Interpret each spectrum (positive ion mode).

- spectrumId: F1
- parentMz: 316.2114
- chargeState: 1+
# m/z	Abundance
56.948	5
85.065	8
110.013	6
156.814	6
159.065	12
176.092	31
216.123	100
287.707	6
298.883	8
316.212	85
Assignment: [M+H]+ of C16H29NO5; best candidate, uncertain: COC(=O)CCC(=O)OCCN1C(C)(C)CC(O)CC1(C)C. Confidence 0.62. It comes off at 1.2 min.
Possible structures for C16H29NO5 [M+H]+ (probability): COC(=O)CCC(=O)OCCN1C(C)(C)CC(O)CC1(C)C 0.62 | C=C(CC(=O)OC)OOCCN1C(C)(C)CC(O)CC1(C)C 0.06 | COC(=O)CCC(=O)OCCN1C(C)(C)CCC(O)C1(C)C 0.03 | not listed 0.29
Peak assignments: 85.065 C5H9O+ | 159.065 C7H11O4+ loss of C9H19NO | 176.092 C7H14NO4+ loss of C9H16O | 216.123 C10H18NO4+ loss of C6H12O | 316.212 C16H30NO5+ precursor

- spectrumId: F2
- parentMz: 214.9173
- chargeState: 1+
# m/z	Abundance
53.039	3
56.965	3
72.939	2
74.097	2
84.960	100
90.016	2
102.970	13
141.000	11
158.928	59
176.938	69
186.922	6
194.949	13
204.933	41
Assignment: Reads as inorganic or metal-containing ion. Confidence 0.80. It comes off at 1.2 min.

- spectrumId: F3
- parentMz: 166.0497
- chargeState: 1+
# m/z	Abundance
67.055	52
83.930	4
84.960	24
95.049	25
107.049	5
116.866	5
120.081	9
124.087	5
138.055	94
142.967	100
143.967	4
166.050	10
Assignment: The ion is C8H8NO3+. This scan alone may not settle the call. Confidence 0.96. It comes off at 1.2 min.
Peak assignments: 67.055 C5H7+ loss of C3HNO3 | 95.049 C6H7O+ loss of C2HNO2 | 107.049 C7H7O+ loss of CHNO2 | 138.055 C7H8NO2+ loss of CO | 166.050 C8H8NO3+ precursor

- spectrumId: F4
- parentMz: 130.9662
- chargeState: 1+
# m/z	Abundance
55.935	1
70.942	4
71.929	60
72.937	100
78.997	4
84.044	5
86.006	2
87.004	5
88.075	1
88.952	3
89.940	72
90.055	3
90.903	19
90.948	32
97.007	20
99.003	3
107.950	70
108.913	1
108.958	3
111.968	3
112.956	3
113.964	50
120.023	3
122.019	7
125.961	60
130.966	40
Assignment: Reads as iron adduct ion (FeC2H5NO2+). Confidence 0.97. It comes off at 1.2 min.

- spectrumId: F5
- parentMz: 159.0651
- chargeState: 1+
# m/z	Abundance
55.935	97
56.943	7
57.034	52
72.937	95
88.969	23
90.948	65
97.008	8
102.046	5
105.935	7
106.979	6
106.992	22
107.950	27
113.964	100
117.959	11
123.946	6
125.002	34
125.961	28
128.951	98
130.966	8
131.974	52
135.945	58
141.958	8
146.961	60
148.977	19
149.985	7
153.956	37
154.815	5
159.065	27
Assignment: Ion formula probably C7H11O4+. This scan alone may not settle the call. Some main peaks are unassigned, so the spectrum may be mixed. It comes off at 1.2 min.

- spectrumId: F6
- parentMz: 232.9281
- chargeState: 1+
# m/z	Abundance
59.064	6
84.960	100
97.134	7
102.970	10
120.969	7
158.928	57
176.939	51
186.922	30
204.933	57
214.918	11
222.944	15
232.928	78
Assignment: Reads as inorganic or metal-containing ion. Confidence 0.80. It comes off at 1.3 min.

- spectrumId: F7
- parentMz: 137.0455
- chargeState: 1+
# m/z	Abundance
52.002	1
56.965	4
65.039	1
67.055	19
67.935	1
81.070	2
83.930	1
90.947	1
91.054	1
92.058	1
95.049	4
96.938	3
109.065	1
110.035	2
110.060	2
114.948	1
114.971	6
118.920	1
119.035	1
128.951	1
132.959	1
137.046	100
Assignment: Ion formula probably C5H5N4O+. It comes off at 1.3 min.

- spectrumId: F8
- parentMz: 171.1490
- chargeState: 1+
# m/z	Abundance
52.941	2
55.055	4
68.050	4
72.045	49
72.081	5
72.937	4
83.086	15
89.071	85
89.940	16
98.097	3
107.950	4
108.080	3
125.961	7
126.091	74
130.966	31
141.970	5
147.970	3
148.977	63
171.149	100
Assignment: [M+H]+ of C9H18N2O; best candidate, uncertain: 3-Cyclohexyl-1,1-dimethylurea, CN(C)C(=O)NC1CCCCC1. Confidence 0.57. It comes off at 1.5 min.
Possible structures for C9H18N2O [M+H]+ (probability): 3-Cyclohexyl-1,1-dimethylurea, CN(C)C(=O)NC1CCCCC1 0.57 | not listed 0.43
Peak assignments: 55.055 C4H7+ loss of C5H12N2O | 68.050 C4H6N+ loss of C5H13NO | 72.045 C3H6NO+ loss of C6H13N | 72.081 C4H10N+ loss of C5H9NO | 83.086 C6H11+ loss of C3H8N2O | 89.071 C3H9N2O+ loss of C6H10 | 126.091 C7H12NO+ loss of C2H7N | 171.149 C9H19N2O+ precursor

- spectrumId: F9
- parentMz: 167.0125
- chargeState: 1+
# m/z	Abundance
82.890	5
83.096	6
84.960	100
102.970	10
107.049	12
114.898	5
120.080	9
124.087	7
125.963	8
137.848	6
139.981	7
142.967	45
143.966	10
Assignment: Reads as inorganic or metal-containing ion. This scan alone may not settle the call. Confidence 0.78. It comes off at 1.5 min.

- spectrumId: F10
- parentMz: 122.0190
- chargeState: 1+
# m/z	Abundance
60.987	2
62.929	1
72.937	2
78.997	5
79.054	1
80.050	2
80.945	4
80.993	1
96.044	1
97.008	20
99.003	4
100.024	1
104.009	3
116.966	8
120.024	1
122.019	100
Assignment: Precursor loses H2O to 104.009. It comes off at 1.6 min.

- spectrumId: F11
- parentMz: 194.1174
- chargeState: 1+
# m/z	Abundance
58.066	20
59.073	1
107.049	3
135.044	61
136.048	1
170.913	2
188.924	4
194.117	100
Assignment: [M]+ of C11H16NO2; best candidate, uncertain: (4-carboxyphenyl)methyl-trimethylazanium, C[N+](C)(C)Cc1ccc(C(=O)O)cc1. Confidence 0.58. It comes off at 1.6 min.
Possible structures for C11H16NO2 [M]+ (probability): (4-carboxyphenyl)methyl-trimethylazanium, C[N+](C)(C)Cc1ccc(C(=O)O)cc1 0.58 | (3-carboxyphenyl)methyl-trimethylazanium, C[N+](C)(C)Cc1cccc(C(=O)O)c1 0.06 | not listed 0.36
Peak assignments: 58.066 C3H8N+ loss of C8H8O2 | 107.049 C7H7O+ loss of C4H9NO | 135.044 C8H7O2+ loss of C3H9N | 194.117 C11H16NO2+ precursor

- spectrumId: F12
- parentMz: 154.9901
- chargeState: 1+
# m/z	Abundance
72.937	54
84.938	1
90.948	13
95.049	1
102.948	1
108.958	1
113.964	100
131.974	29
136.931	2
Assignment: Reads as inorganic or metal-containing ion. Confidence 0.80. It comes off at 1.6 min.

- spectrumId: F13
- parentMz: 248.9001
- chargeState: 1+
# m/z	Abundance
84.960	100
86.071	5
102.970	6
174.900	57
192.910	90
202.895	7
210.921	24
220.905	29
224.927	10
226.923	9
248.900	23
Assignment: Reads as inorganic or metal-containing ion. Confidence 0.80. It comes off at 1.6 min.

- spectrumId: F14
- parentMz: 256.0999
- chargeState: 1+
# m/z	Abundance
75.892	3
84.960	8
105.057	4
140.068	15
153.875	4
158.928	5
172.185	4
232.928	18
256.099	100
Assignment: Ion formula probably C12H18NO3S+. Another ion of the same compound would help confirm this. It comes off at 1.7 min.

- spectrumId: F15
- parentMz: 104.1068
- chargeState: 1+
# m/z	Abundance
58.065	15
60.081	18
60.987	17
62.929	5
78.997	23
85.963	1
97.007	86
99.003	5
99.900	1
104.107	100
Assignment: The ion is C5H14NO+. It comes off at 1.7 min.

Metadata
Source: Mus musculus
Instrument: Q Exactive
Preparation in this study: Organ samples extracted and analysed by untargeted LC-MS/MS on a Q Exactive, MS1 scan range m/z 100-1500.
Sex: female
Material: heart
Title: ABX 3D Mouse Plates 22-28
